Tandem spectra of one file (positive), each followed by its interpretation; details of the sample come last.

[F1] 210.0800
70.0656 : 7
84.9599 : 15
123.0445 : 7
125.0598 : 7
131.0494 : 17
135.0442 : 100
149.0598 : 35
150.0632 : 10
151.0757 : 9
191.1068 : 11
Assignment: Fragments with one fitting formula: 70.0656 C4H8N+. No formula scored well. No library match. tR 215 s.

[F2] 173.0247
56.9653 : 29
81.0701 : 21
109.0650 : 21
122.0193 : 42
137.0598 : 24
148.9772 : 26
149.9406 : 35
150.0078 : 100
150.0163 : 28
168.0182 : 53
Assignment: No formula scored well. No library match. tR 62 s.

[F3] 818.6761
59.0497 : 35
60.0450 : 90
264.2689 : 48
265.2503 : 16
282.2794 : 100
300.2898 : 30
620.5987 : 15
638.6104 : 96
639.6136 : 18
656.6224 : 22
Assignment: Ion C46H92NO10+, likely [M+H]+ of C46H91NO10; structure open. A better scan would help confirm this. Estimated probability 0.83. tR 398 s.
Assigned peaks: 656.6224 C40H82NO5+; 638.6104 C40H80NO4+; 620.5987 C40H78NO3+; 300.2898 C18H38NO2+; 282.2794 C18H36NO+; 264.2689 C18H34N+; 60.0450 C2H6NO+; 59.0497 C3H7O+

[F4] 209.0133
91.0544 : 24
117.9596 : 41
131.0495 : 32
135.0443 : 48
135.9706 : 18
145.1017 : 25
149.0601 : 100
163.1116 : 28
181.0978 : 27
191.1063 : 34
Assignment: No formula scored well. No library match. tR 338 s.

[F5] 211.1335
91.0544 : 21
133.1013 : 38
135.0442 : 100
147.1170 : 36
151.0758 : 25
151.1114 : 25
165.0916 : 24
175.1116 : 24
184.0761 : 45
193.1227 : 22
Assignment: Precursor loses 2 H2O to 175.1116, C2H6O to 165.0916, C2H4O2 to 151.1114, CH2O2 + H2O to 147.1170. Fragments with one fitting formula: 165.0916 C10H13O2+, 147.1170 C11H15+, 133.1013 C10H13+, 91.0544 C7H7+. No formula scored well. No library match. tR 148 s.

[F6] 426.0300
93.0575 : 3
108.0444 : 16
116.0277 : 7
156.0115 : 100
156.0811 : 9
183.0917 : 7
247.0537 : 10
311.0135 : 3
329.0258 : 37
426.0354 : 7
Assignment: Fragments with one fitting formula: 156.0811 C11H10N+, 108.0444 C6H6NO+. No formula scored well. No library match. tR 194 s.

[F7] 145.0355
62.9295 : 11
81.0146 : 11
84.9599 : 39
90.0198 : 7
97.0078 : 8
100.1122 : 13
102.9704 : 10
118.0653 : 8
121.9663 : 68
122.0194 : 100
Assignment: No formula scored well. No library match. tR 185 s.

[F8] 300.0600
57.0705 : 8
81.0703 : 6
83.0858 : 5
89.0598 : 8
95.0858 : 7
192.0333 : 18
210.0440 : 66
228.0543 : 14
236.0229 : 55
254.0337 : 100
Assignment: Fragments with one fitting formula: 95.0858 C7H11+, 89.0598 C4H9O2+, 83.0858 C6H11+, 81.0703 C6H9+, 57.0705 C4H9+. No formula scored well. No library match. tR 247 s.

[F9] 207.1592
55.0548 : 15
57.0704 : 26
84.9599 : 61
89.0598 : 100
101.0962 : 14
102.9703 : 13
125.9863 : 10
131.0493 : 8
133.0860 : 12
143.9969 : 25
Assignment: Likely Triethylene glycol monobutyl ether, CCCCOCCOCCOCCO (C10H22O4, [M+H]+). Estimated probability 0.85. tR 163 s.
Structure candidates for C10H22O4 [M+H]+, most likely first: Triethylene glycol monobutyl ether, CCCCOCCOCCOCCO, p=85%; other, p=15%
Assigned peaks: 133.0860 C6H13O3+ (piece *CCOCCOCCO); 101.0962 C6H13O+ (piece *CCOCCCC); 89.0598 C4H9O2+ (piece *CCOCCO); 57.0704 C4H9+ (piece *CCCC); 55.0548 C4H7+

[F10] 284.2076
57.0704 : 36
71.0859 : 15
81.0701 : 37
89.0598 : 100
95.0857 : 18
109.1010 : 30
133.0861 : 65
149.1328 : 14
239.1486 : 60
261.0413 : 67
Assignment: Ion C12H30NO6+, likely [M+NH4]+ of C12H26O6; structure open. A better scan would help confirm this. Estimated probability 0.84. tR 95 s.
Structure candidates for C12H26O6 [M+NH4]+, most likely first: 3,6,9,12,15-Pentaoxaheptadecan-1-ol, CCOCCOCCOCCOCCOCCO, p=44%; other, p=56%
Assigned peaks: 239.1486 C10H23O6+; 149.1328 C11H17+; 133.0861 C6H13O3+; 109.1010 C8H13+; 95.0857 C7H11+; 89.0598 C4H9O2+; 81.0701 C6H9+; 71.0859 C5H11+; 57.0704 C4H9+

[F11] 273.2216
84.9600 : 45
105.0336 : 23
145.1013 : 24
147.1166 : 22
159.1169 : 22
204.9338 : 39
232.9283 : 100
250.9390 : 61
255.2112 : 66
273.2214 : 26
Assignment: Composition C19H29O+; not identified further. tR 155 s.

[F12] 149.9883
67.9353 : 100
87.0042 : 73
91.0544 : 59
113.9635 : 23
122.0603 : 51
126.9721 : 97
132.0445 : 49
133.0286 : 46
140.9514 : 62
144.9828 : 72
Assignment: Reads as chromium adduct ion (CrC4H6N2O+). Estimated probability 0.52. tR 303 s.

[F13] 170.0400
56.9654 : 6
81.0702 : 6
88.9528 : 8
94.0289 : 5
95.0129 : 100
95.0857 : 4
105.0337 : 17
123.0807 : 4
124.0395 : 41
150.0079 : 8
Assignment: Fragments with one fitting formula: 95.0129 C5H3O2+. No formula scored well. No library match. tR 189 s.

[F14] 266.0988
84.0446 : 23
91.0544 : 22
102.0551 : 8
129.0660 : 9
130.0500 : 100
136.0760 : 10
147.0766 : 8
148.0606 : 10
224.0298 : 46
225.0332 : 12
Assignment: Fragments with one fitting formula: 147.0766 C5H11N2O3+, 136.0760 C8H10NO+, 130.0500 C5H8NO3+, 129.0660 C5H9N2O2+, 102.0551 C4H8NO2+, 91.0544 C7H7+, 84.0446 C4H6NO+. No formula scored well. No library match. tR 410 s.

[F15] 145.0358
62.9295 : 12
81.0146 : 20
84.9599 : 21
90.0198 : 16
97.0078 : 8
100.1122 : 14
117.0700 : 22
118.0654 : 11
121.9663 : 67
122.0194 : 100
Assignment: No formula scored well. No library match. tR 258 s.

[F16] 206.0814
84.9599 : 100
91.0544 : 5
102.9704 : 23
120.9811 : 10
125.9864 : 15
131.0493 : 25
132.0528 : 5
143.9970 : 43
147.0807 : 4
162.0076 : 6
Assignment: Composition C11H12NO3+; not identified further. Some main peaks are unassigned, so the spectrum may be mixed. tR 189 s.

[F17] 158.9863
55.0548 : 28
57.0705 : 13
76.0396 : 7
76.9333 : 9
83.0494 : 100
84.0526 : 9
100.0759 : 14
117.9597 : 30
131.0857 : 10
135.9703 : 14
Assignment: No formula scored well. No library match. tR 315 s.

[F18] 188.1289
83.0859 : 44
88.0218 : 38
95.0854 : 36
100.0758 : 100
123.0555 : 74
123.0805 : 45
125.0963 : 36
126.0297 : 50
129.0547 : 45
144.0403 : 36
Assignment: Best ion formula, uncertain: C9H18NO3+. tR 218 s.

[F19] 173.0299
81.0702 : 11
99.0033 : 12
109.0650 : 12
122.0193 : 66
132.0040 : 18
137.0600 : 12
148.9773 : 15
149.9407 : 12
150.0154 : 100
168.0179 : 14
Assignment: Likely inorganic or metal-containing ion. A better scan would help confirm this. Estimated probability 0.78. tR 150 s.

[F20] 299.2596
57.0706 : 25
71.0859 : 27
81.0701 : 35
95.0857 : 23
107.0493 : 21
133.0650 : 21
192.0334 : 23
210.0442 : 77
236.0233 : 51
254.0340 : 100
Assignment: Ion C18H35O3+, likely [M+H]+ of C18H34O3; structure open. Some main peaks are unassigned, so the spectrum may be mixed. tR 65 s.

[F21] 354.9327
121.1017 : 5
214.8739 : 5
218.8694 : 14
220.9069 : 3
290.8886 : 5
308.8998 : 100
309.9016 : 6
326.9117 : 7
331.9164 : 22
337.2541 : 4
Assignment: Likely inorganic or metal-containing ion. Estimated probability 0.80. tR 311 s.

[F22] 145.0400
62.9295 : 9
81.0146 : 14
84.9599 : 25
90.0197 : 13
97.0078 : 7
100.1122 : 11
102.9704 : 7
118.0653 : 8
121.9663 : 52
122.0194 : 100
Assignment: No formula scored well. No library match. tR 227 s.

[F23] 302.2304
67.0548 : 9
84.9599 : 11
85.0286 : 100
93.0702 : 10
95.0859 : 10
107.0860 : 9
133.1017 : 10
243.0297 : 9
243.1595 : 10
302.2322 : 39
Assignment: Fragments with one fitting formula: 95.0859 C7H11+, 93.0702 C7H9+, 85.0286 C4H5O2+, 67.0548 C5H7+. No formula scored well. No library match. tR 59 s.

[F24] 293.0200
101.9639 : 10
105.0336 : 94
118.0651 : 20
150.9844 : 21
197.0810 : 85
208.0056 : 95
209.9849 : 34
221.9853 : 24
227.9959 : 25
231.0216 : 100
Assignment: No formula scored well. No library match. tR 495 s.

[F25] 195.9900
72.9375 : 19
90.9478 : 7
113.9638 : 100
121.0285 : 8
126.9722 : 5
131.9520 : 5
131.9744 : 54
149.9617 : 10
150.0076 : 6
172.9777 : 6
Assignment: Likely inorganic or metal-containing ion. A better scan would help confirm this. Estimated probability 0.78. tR 474 s.

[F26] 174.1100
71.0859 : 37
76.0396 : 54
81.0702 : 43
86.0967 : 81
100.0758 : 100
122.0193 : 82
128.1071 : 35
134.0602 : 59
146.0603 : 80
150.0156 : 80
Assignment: Fragments with one fitting formula: 100.0758 C5H10NO+. No formula scored well. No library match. tR 146 s.

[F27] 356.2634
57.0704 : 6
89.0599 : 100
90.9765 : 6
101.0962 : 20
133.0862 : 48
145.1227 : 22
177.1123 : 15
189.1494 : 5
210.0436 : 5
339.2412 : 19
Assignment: Tentatively CCCCOCCOCCOCCOCCOCCOCCO (C16H34O7, [M+NH4]+). Class: Organooxygen compounds. Estimated probability 0.69. tR 187 s.
Structure candidates for C16H34O7 [M+NH4]+, most likely first: CCCCOCCOCCOCCOCCOCCOCCO, p=69%; CC(C)COCCOCCOCCOCCOCCOCCO, p=3%; other, p=28%
Assigned peaks: 189.1494 C10H21O3+; 177.1123 C8H17O4+; 145.1227 C8H17O2+; 133.0862 C6H13O3+; 101.0962 C6H13O+; 89.0599 C4H9O2+; 57.0704 C4H9+

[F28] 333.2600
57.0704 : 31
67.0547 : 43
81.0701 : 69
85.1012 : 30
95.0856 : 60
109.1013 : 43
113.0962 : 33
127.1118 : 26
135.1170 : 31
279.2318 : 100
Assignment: Fragments with one fitting formula: 135.1170 C10H15+, 127.1118 C8H15O+, 113.0962 C7H13O+, 109.1013 C8H13+, 95.0856 C7H11+, 85.1012 C6H13+, 81.0701 C6H9+, 67.0547 C5H7+, 57.0704 C4H9+. No formula scored well. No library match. tR 264 s.

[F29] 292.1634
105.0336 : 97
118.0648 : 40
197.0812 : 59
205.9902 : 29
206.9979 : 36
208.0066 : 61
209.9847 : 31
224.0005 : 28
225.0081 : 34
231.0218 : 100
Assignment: Fragments with one fitting formula: 118.0648 C8H8N+. No formula scored well. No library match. tR 483 s.

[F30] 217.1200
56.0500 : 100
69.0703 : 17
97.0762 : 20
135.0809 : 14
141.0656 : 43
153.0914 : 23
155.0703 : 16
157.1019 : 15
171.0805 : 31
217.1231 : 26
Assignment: Best ion formula, uncertain: C14H17O2+. Some main peaks are unassigned, so the spectrum may be mixed. tR 517 s.

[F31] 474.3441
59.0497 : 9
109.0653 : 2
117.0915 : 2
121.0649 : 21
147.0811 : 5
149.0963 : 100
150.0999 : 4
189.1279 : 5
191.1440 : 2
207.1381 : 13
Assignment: Fragments with one fitting formula: 149.0963 C10H13O+, 121.0649 C8H9O+, 59.0497 C3H7O+. Tentative formulas, best first: C25H48NO7+, score 0.32. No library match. tR 312 s.

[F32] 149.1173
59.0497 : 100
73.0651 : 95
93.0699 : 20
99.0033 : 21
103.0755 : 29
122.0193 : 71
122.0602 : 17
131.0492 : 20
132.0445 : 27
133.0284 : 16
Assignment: Ion C7H17O3+, likely [M+H]+ of C7H16O3; structure open. tR 109 s.

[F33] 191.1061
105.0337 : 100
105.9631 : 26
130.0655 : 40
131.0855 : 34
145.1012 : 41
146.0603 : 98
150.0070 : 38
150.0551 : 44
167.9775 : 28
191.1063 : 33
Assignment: Composition C12H15O2+; not identified further. A better scan would help confirm this. Some main peaks are unassigned, so the spectrum may be mixed. tR 256 s.

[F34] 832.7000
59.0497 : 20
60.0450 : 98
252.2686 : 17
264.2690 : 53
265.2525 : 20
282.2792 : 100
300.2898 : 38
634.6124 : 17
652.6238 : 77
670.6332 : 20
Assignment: Fragments with one fitting formula: 60.0450 C2H6NO+, 59.0497 C3H7O+. No formula scored well. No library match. tR 443 s.

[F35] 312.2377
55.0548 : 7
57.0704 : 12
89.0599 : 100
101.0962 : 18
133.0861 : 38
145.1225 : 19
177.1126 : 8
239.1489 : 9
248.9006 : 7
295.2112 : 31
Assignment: Likely 2-[2-[2-[2-(2-butoxyethoxy)ethoxy]ethoxy]ethoxy]ethanol, CCCCOCCOCCOCCOCCOCCO (C14H30O6, [M+NH4]+). Class: Organooxygen compounds. Estimated probability 0.74. tR 181 s.
Structure candidates for C14H30O6 [M+NH4]+, most likely first: 2-[2-[2-[2-(2-butoxyethoxy)ethoxy]ethoxy]ethoxy]ethanol, CCCCOCCOCCOCCOCCOCCO, p=74%; other, p=26%
Assigned peaks: 295.2112 C14H31O6+; 239.1489 C10H23O6+ (piece *OCCOCCOCCOCCOCCO); 145.1225 C8H17O2+ (piece *CCOCCOCCCC); 133.0861 C6H13O3+ (piece *CCOCCOCCO); 101.0962 C6H13O+ (piece *CCOCCCC); 89.0599 C4H9O2+ (piece *CCOCCO); 57.0704 C4H9+ (piece *CCCC); 55.0548 C4H7+

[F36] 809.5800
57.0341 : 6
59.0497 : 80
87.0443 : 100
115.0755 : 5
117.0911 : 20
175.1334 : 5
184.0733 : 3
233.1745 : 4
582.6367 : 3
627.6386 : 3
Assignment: Fragments with one fitting formula: 117.0911 C6H13O2+, 115.0755 C6H11O2+, 87.0443 C4H7O2+, 59.0497 C3H7O+, 57.0341 C3H5O+. No formula scored well. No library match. tR 359 s.

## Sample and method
Mass spectrometer: Q Exactive
Study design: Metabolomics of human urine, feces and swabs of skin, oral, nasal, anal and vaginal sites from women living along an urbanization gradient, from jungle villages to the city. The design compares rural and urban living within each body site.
Run details: method: C18 positive ESI, Q Exactive; run type: blank
Project: Amerindians UrbanizationGradient
Tags: feces, urine, skin, urban
